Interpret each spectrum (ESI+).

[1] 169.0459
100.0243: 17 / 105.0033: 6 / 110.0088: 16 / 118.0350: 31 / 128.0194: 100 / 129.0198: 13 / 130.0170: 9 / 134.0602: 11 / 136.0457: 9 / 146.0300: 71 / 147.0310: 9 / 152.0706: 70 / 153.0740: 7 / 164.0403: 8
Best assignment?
Likely magnesium adduct ion: MgC5H9N2O3+. This scan alone may not settle the call. (p = 0.91). Elutes at 0.2 min.

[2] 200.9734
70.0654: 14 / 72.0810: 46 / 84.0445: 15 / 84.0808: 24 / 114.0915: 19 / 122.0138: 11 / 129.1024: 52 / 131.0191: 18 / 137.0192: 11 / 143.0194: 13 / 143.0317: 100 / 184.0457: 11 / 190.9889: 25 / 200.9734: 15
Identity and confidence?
Likely calcium adduct ion: CaC8H3NO3+. This scan alone may not settle the call. (p = 0.91). Elutes at 0.2 min.

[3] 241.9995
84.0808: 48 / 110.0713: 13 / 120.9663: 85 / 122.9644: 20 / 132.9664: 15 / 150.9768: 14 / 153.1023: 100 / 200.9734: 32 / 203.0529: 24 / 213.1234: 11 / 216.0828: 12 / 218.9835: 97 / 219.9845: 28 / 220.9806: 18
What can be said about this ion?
Reads as inorganic or metal-containing ion. This scan alone may not settle the call. (p = 0.78). Elutes at 0.2 min.

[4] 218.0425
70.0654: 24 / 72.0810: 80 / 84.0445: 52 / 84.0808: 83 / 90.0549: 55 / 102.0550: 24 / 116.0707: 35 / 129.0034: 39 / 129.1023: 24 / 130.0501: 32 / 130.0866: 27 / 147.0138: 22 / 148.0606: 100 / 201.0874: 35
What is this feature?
Low-mass fragments fit 130.0501 C5H8NO3+, 90.0549 C3H8NO2+, 84.0445 C4H6NO+. Often a marker: 84.0445 (glutamate or glutamine fragment); isomers are possible. Candidate ion formulas, none certain: C6H13KNO5+, score 0.09. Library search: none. Elutes at 0.2 min.

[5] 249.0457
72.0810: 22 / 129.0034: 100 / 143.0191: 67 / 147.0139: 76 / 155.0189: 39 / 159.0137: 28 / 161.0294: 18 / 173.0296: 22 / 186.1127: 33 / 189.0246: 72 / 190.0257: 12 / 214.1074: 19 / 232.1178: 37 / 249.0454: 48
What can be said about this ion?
Precursor loses C2H4O2 to 189.0246. No confident formula. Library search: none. Elutes at 0.3 min.

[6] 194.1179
84.0444: 5 <C4H6NO+> / 84.0808: 6 <C5H10N+> / 86.0601: 2 <C4H8NO+> / 86.0965: 7 <C5H12N+> / 87.0441: 2 <C4H7O2+> / 100.0757: 2 <C5H10NO+ (C6H6O lost)> / 107.0729: 8 <C7H9N+•> / 108.0807: 5 <C7H10N+ (C4H6O2 lost)> / 124.0395: 2 <C6H6NO2+ (C5H10 lost)> / 129.1024: 2 / 130.0864: 3 <C6H12NO2+ (C5H4 lost)> / 147.1130: 2 / 176.1071: 1 <C11H14NO+ (H2O lost)> / 194.1179: 100 <C11H16NO2+ precursor>
What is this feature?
Ion C11H16NO2+, likely [M+H]+ of C11H15NO2; structure open. (p = 0.76). Elutes at 0.3 min.

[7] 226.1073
70.0654: 6 <C4H8N+> / 71.0494: 6 <C4H7O+> / 84.0445: 7 <C4H6NO+> / 84.0808: 14 <C5H10N+> / 85.0285: 7 <C4H5O2+> / 85.0648: 21 <C5H9O+> / 87.0441: 6 <C4H7O2+> / 96.0443: 40 <C5H6NO+> / 110.0601: 13 <C6H8NO+> / 116.0707: 11 <C5H10NO2+> / 140.0345: 9 <C6H6NO3+ (C5H10O lost)> / 180.1020: 17 <C10H14NO2+ (CH2O2 lost)> / 209.1286: 58 / 226.1073: 100 <C11H16NO4+ precursor>
Which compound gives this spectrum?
Composition C11H16NO4+; not identified further. (p = 0.99). Elutes at 0.3 min.
Structure candidates for C11H15NO4 [M+H]+, most likely first: O=C(O)C1CCCN1Cc1ccc(CO)o1 (0.11); none of these (0.89)

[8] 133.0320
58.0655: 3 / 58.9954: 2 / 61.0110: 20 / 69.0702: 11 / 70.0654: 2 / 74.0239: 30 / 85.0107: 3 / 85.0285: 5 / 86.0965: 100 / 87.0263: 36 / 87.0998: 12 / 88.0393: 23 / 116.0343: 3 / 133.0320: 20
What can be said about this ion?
Precursor loses CH2O2 to 87.0263. Low-mass fragments fit 69.0702 C5H9+. No confident formula. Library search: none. Elutes at 0.3 min.

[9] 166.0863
72.0810: 2 / 84.9597: 3 / 95.0491: 7 <C6H7O+ (C3H5NO lost)> / 95.0603: 4 / 96.0443: 4 <C5H6NO+ (C4H6O lost)> / 119.0492: 7 <C8H7O+ (CH5NO lost)> / 120.0526: 2 / 123.0441: 20 <C7H7O2+ (C2H5N lost)> / 124.0474: 5 / 147.0441: 3 / 148.0758: 4 <C9H10NO+ (H2O lost)> / 150.0550: 6 <C8H8NO2+ (CH4 lost)> / 151.0628: 2 / 166.0863: 100 <C9H12NO2+ precursor>
Best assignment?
Ion C9H12NO2+, likely [M+H]+ of C9H11NO2; structure open. (p = 0.80). Elutes at 0.3 min.

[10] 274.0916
70.0654: 99 <C4H8N+> / 84.0444: 40 <C4H6NO+> / 84.0808: 64 <C5H10N+> / 86.0965: 79 <C5H12N+> / 99.0441: 55 <C5H7O2+> / 116.0707: 71 <C5H10NO2+> / 128.1071: 100 <C7H14NO+> / 130.0501: 64 <C5H8NO3+> / 138.0552: 71 <C7H8NO2+> / 142.0500: 47 <C6H8NO3+> / 175.1191: 53 / 230.1386: 82 / 256.1289: 45 / 258.1335: 44
What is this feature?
Ion formula probably C11H16NO7+. This scan alone may not settle the call. (p = 0.79). Elutes at 0.3 min.

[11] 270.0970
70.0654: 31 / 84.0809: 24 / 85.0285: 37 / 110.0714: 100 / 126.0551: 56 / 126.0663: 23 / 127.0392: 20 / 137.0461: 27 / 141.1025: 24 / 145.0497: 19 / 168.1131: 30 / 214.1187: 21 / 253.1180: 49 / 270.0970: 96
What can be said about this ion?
Ion formula probably C12H16NO6+. This ion alone may not settle the call. Elutes at 0.3 min.

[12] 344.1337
84.0799: 16 <C5H10N+> / 116.0696: 13 / 129.1013: 24 / 136.0748: 29 <C8H10NO+> / 147.0754: 14 / 148.0747: 24 / 165.0547: 38 <C9H9O3+> / 182.0814: 32 <C9H12NO3+> / 194.0815: 16 <C10H12NO3+> / 260.0915: 14 <C14H14NO4+ (CH8O4 lost)> / 280.1178: 45 <C14H18NO5+ (CH2O2 + H2O lost)> / 308.1127: 61 <C15H18NO6+ (2 H2O lost)> / 326.1233: 100 <C15H20NO7+ (H2O lost)> / 327.1267: 17
Best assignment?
Likely N-Fructosyl tyrosine, O=C(O)C(Cc1ccc(O)cc1)NCC1(O)OC(CO)C(O)C1O or a close isomer (C15H21NO8, [M+H]+). Class: Carboxylic acids and derivatives. (p = 0.88). Elutes at 0.4 min.
Structure candidates for C15H21NO8 [M+H]+, most likely first: N-Fructosyl tyrosine, O=C(O)C(Cc1ccc(O)cc1)NCC1(O)OC(CO)C(O)C1O (0.27); N-(1-deoxy-fructopyranos-1-yl)-tyrosine betaine, O=C(O)C(Cc1ccc(O)cc1)NCC1(O)OCC(O)C(O)C1O (0.15); O=C(O)C(Cc1ccc(O)cc1)NCC(=O)C(O)C(O)C(O)CO (0.03); none of these (0.55)

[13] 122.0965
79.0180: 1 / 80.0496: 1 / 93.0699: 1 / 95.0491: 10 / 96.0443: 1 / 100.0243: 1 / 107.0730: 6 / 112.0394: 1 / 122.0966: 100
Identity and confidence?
Ion C8H12N+, likely [M+H]+ of C8H11N; structure open. Elutes at 0.4 min.

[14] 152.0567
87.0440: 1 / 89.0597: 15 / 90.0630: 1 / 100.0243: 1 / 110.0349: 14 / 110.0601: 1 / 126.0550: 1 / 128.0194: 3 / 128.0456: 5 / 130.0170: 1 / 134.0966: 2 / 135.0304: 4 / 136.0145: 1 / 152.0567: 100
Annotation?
Composition C5H6N5O+; not identified further. Elutes at 0.4 min.

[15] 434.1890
70.0654: 14 <C4H8N+> / 72.0810: 40 <C4H10N+> / 84.0808: 9 <C5H10N+> / 86.0965: 9 <C5H12N+> / 112.0394: 8 <C5H6NO2+> / 127.0868: 23 <C6H11N2O+> / 137.0461: 11 / 169.0972: 58 <C8H13N2O2+> / 183.1131: 7 <C9H15N2O2+> / 201.0696: 42 / 257.1969: 7 <C12H25N4O2+> / 323.1570: 14 <C12H27N4O2S2+> / 416.1780: 7 <C17H30N5O3S2+ (H2O lost)> / 434.1889: 100 <C17H32N5O4S2+ precursor>
Identity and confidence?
Ion C17H32N5O4S2+, likely [M+H]+ of C17H31N5O4S2; structure open. Class: Carboxylic acids and derivatives. (p = 0.86). Elutes at 0.4 min.

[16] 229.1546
70.0654: 14 <C4H8N+> / 72.0810: 7 <C4H10N+> / 81.0336: 10 <C5H5O+> / 86.0601: 7 <C4H8NO+> / 86.0965: 5 <C5H12N+> / 98.0600: 6 <C5H8NO+> / 100.0756: 5 <C5H10NO+> / 142.0864: 12 <C7H12NO2+ (C4H9NO lost)> / 182.0814: 5 / 193.0976: 7 / 194.0815: 7 / 211.1078: 13 / 212.0921: 7 / 229.1546: 100 <C11H21N2O3+ precursor>
Annotation?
Composition C11H21N2O3+; not identified further. This scan alone may not settle the call. (p = 0.97). Elutes at 0.4 min.

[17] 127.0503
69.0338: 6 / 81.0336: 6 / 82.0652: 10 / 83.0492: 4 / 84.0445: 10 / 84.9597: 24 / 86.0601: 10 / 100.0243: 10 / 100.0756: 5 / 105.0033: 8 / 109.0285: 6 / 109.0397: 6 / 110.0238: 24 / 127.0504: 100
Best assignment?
Composition C5H7N2O2+; not identified further. Elutes at 0.4 min.

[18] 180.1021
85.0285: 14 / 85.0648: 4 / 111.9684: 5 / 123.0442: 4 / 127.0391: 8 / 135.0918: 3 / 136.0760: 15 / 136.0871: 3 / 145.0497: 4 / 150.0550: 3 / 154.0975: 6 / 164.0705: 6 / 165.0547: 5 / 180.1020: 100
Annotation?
Low-mass fragments fit 136.0871 C7H10N3+, 136.0760 C8H10NO+, 135.0918 C8H11N2+, 123.0442 C7H7O2+, 85.0648 C5H9O+, 85.0285 C4H5O2+. Often a marker: 136.0760 (tyrosine immonium); isomers are possible. No confident formula. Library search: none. Elutes at 0.4 min.

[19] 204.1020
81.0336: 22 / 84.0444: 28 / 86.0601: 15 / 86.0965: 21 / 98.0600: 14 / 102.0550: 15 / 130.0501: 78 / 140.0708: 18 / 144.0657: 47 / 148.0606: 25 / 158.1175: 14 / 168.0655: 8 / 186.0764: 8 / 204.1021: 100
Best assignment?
Ion formula probably C12H14NO2+. This scan alone may not settle the call. Elutes at 0.4 min.

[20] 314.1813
59.0496: 12 <C3H7O+> / 70.0654: 16 / 84.0808: 12 / 85.0285: 34 <C4H5O2+> / 87.0441: 14 <C4H7O2+> / 97.0284: 19 <C5H5O2+> / 101.0597: 45 <C5H9O2+> / 111.0441: 13 <C6H7O2+> / 113.0597: 25 <C6H9O2+> / 143.0704: 100 <C7H11O3+> / 152.0567: 14 / 153.0408: 12 / 161.0807: 18 <C7H13O4+> / 185.0811: 22 <C9H13O4+>
What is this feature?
Ion C12H28NO8+, likely [M+NH4]+ of C12H24O8; structure open. (p = 0.80). Elutes at 0.4 min.

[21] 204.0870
81.0336: 21 <C5H5O+> / 84.0445: 36 <C4H6NO+> / 86.0601: 18 <C4H8NO+> / 86.0965: 10 <C5H12N+> / 98.0601: 18 <C5H8NO+> / 102.0550: 25 <C4H8NO2+> / 130.0501: 100 <C5H8NO3+ (C3H6O2 lost)> / 140.0709: 21 <C7H10NO2+ (CH2O2 + H2O lost)> / 144.0657: 59 <C6H10NO3+ (C2H4O2 lost)> / 148.0606: 32 <C5H10NO4+ (C3H4O lost)> / 158.1176: 20 / 168.0657: 12 <C8H10NO3+ (2 H2O lost)> / 186.0588: 13 / 186.0764: 10 <C8H12NO4+ (H2O lost)>
What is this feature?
Tentatively 2-(propanoylamino)pentanedioic acid, CCC(=O)NC(CCC(=O)O)C(=O)O or a related isomer (C8H13NO5, [M+H]+). Class: Carboxylic acids and derivatives. (p = 0.58). Elutes at 0.5 min.
Structure candidates for C8H13NO5 [M+H]+, most likely first: 2-(propanoylamino)pentanedioic acid, CCC(=O)NC(CCC(=O)O)C(=O)O (0.41); none of these (0.59)

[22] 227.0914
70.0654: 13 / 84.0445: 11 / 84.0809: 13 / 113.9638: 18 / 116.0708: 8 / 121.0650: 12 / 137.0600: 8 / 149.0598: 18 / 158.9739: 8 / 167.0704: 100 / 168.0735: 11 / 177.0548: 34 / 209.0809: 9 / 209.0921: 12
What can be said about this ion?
Precursor loses C2H4O2 to 167.0704. Low-mass fragments fit 137.0600 C8H9O2+, 121.0650 C8H9O+, 116.0708 C5H10NO2+, 84.0809 C5H10N+, 84.0445 C4H6NO+, 70.0654 C4H8N+. No confident formula. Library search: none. Elutes at 0.5 min.

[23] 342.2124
69.0338: 25 <C4H5O+> / 70.0654: 83 / 72.0810: 100 / 84.0808: 63 / 85.0285: 25 <C4H5O2+> / 86.0965: 43 / 97.0284: 24 <C5H5O2+> / 111.0441: 33 <C6H7O2+> / 113.0599: 23 <C6H9O2+> / 116.0707: 41 / 117.1023: 21 / 129.1024: 69 / 143.0704: 37 <C7H11O3+> / 185.0810: 24 <C9H13O4+>
Annotation?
Ion formula probably C14H32NO8+. This spectrum alone may not be enough to confirm it. (p = 0.67). Elutes at 0.5 min.

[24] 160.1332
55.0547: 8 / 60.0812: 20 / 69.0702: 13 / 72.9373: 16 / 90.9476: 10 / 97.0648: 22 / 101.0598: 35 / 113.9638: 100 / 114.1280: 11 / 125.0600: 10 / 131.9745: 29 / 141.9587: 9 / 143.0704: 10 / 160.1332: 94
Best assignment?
Composition C8H18NO2+; not identified further. Elutes at 0.5 min.

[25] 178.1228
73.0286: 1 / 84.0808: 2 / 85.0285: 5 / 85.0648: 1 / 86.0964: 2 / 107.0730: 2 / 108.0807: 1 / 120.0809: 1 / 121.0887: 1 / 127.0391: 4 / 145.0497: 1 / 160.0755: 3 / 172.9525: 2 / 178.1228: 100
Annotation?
Low-mass fragments fit 120.0809 C8H10N+, 108.0807 C7H10N+, 86.0964 C5H12N+, 85.0648 C5H9O+, 84.0808 C5H10N+. Often a marker: 120.0809 (phenylalanine immonium), 86.0964 (leucine or isoleucine immonium), 84.0808 (lysine or pipecolate immonium); isomers are possible. No confident formula. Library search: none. Elutes at 0.5 min.

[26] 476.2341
59.0496: 5 <C3H7O+> / 81.0336: 4 / 85.0285: 20 <C4H5O2+> / 87.0441: 6 <C4H7O2+> / 97.0284: 7 <C5H5O2+> / 101.0597: 24 <C5H9O2+> / 113.0597: 7 <C6H9O2+> / 143.0705: 100 <C7H11O3+> / 144.0738: 7 / 161.0808: 18 <C7H13O4+> / 167.0703: 4 / 185.0811: 16 <C9H13O4+> / 243.1225: 4 / 261.1331: 4 <C12H21O6+>
What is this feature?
Ion C18H38NO13+, likely [M+NH4]+ of C18H34O13; structure open. (p = 0.81). Elutes at 0.5 min.

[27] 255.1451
70.0654: 30 <C4H8N+> / 84.0808: 13 <C5H10N+> / 98.0600: 17 <C5H8NO+> / 110.0601: 14 <C6H8NO+> / 141.1025: 11 <C7H13N2O+> / 152.1071: 14 <C9H14NO+> / 193.0975: 32 <C10H13N2O2+ (CH6N2O lost)> / 195.1132: 30 <C10H15N2O2+ (CH4N2O lost)> / 196.0972: 42 <C10H14NO3+ (CH5N3 lost)> / 209.1649: 58 / 210.1126: 9 / 237.1232: 11 / 238.1186: 15 <C11H16N3O3+ (NH3 lost)> / 255.1451: 100 <C11H19N4O3+ precursor>
What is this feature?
Composition C11H19N4O3+; not identified further. (p = 0.99). Elutes at 0.5 min.

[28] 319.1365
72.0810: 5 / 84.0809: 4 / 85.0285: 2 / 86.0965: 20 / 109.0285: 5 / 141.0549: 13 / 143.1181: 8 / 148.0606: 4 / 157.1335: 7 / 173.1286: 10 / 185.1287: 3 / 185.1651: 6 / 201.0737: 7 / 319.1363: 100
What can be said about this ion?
Low-mass fragments fit 173.1286 C8H17N2O2+, 157.1335 C8H17N2O+, 148.0606 C5H10NO4+, 143.1181 C7H15N2O+, 141.0549 C7H9O3+, 109.0285 C6H5O2+, 86.0965 C5H12N+, 85.0285 C4H5O2+, 84.0809 C5H10N+, 72.0810 C4H10N+. Often a marker: 86.0965 (leucine or isoleucine immonium), 84.0809 (lysine or pipecolate immonium); isomers are possible. No confident formula. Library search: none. Elutes at 0.5 min.

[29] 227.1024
70.0654: 100 <C4H8N+> / 71.0687: 4 / 84.0444: 22 <C4H6NO+> / 84.0808: 4 / 86.0964: 4 / 112.0870: 3 / 113.9637: 6 / 116.0707: 4 <C5H10NO2+> / 167.0815: 3 / 181.0972: 44 <C9H13N2O2+ (CH2O2 lost)> / 182.1007: 5 / 209.0922: 48 <C10H13N2O3+ (H2O lost)> / 210.0957: 7 / 227.1023: 23 <C10H15N2O4+ precursor>
Which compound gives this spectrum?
Likely Cyclo(Pro-Glu), O=C(O)CCC1NC(=O)C2CCCN2C1=O or a close isomer (C10H14N2O4, [M+H]+). Class: Carboxylic acids and derivatives. (p = 0.73). Elutes at 0.5 min.
Structure candidates for C10H14N2O4 [M+H]+, most likely first: Cyclo(Pro-Glu), O=C(O)CCC1NC(=O)C2CCCN2C1=O (0.73); none of these (0.27)

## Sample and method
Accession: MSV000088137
